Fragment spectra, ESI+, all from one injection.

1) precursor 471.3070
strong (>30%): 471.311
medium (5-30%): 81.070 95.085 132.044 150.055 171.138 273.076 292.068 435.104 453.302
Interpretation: By mass alone: 171.138 C10H19O2+, 95.085 C7H11+, 81.070 C6H9+. RT 327 s.

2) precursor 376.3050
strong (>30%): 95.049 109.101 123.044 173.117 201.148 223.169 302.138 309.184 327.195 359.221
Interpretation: Best ion formula, uncertain: C20H42NO5+. Confidence 0.80. RT 339 s.
Annotated peaks: 95.049 C6H7O+; 109.101 C8H13+; 123.044 C7H7O2+; 173.117 C9H17O3+; 201.148 C11H21O3+
Chance of each structure for C20H38O5 [M+NH4]+: 13,14-dihydro Prostaglandin F1-alpha, CCCCCC(O)CCC1C(O)CC(O)C1CCCCCCC(=O)O 0.43; CCCCCC(O)CCC1C(CCCCCCC(=O)O)CC(O)C1O 0.06; other 0.51

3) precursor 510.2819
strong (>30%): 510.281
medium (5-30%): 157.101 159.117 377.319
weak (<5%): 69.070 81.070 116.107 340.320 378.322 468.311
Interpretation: By mass alone: 159.117 C12H15+, 157.101 C12H13+, 116.107 C6H14NO+, 81.070 C6H9+, 69.070 C5H9+. RT 441 s.

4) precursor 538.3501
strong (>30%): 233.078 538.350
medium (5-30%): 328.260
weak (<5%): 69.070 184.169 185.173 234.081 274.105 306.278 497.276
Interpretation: Formula candidates: C26H53NO8P+, score 0.40. RT 473 s.

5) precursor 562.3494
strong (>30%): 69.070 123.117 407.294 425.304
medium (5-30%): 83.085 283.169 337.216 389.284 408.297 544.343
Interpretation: By mass alone: 123.117 C9H15+, 83.085 C6H11+, 69.070 C5H9+. RT 481 s.

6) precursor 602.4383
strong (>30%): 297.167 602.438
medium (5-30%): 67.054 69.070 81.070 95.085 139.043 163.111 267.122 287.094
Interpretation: By mass alone: 163.111 C11H15O+, 95.085 C7H11+, 81.070 C6H9+, 69.070 C5H9+, 67.054 C5H7+. RT 488 s.

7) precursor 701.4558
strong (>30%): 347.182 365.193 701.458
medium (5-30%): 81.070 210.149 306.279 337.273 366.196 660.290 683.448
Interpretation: By mass alone: 81.070 C6H9+. RT 493 s.

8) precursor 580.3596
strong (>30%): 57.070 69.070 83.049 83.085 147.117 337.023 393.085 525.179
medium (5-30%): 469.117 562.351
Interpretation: By mass alone: 147.117 C11H15+, 83.085 C6H11+, 83.049 C5H7O+, 69.070 C5H9+, 57.070 C4H9+. RT 498 s.

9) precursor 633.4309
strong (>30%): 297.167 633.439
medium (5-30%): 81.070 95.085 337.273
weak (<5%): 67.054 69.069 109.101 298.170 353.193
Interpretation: By mass alone: 109.101 C8H13+, 95.085 C7H11+, 81.070 C6H9+, 67.054 C5H7+. RT 504 s.

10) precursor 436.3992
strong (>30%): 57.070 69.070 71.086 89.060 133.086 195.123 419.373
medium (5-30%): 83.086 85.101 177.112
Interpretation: [M+NH4]+ of C24H50O5; a weak lead is 2-[2-[2-(2-hexadecoxyethoxy)ethoxy]ethoxy]ethanol, CCCCCCCCCCCCCCCCOCCOCCOCCOCCO or something close to it. Likely class: Organooxygen compounds. Confidence 0.52. RT 530 s.
Annotated peaks: 57.070 C4H9+; 69.070 C5H9+; 71.086 C5H11+; 83.086 C6H11+; 85.101 C6H13+; 195.123 C8H19O5+; 419.373 C24H51O5+ (NH3 lost)
Chance of each structure for C24H50O5 [M+NH4]+: 2-[2-[2-(2-hexadecoxyethoxy)ethoxy]ethoxy]ethanol, CCCCCCCCCCCCCCCCOCCOCCOCCOCCO 0.43; other 0.57

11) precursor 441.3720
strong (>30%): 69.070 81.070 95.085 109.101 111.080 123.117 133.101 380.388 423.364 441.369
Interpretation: By mass alone: 133.101 C10H13+, 123.117 C9H15+, 111.080 C7H11O+, 109.101 C8H13+, 95.085 C7H11+, 81.070 C6H9+, 69.070 C5H9+. RT 540 s.

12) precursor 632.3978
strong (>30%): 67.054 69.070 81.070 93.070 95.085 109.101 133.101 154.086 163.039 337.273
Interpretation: By mass alone: 154.086 C8H12NO2+, 133.101 C10H13+, 109.101 C8H13+, 95.085 C7H11+, 93.070 C7H9+, 81.070 C6H9+, 69.070 C5H9+, 67.054 C5H7+. RT 571 s.

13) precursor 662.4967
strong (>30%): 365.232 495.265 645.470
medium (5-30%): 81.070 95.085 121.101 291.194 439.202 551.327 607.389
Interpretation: Best ion formula, uncertain: C39H68NO7+. Confidence 0.57. RT 608 s.
Annotated peaks: 81.070 C6H9+; 95.085 C7H11+; 291.194 C18H27O3+; 365.232 C21H33O5+; 645.470 C39H65O7+ (NH3 lost)

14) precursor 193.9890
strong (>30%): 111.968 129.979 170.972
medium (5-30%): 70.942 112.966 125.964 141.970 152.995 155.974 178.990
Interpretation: Likely inorganic or metal-containing ion. Confidence 0.80. RT 746 s.

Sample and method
Sample origin: Alternaria
Acquired on: Q Exactive
Sample: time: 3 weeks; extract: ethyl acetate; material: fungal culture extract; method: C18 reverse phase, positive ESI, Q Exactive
Project: Chemical and Genetic Fungal Diversity
Accession: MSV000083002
